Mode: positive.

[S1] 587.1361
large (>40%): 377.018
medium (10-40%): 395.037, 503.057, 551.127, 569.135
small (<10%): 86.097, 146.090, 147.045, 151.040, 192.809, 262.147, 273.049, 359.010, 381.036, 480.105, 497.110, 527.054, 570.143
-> The ion is C26H28NaO14+. This scan alone may not settle the call. Much of the strong signal is not assigned to this ion. tR 2.6 min.

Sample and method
Sample origin: Zea mays with Bacillus subtilis
Instrument: Q-Exactive
Preparation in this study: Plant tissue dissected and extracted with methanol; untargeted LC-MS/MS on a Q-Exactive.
Material: corn plant tissue
Treatment: Bacillus subtilis inoculation
Extract: methanol
Dataset: Corn-Bacillus Interaction V
Tags: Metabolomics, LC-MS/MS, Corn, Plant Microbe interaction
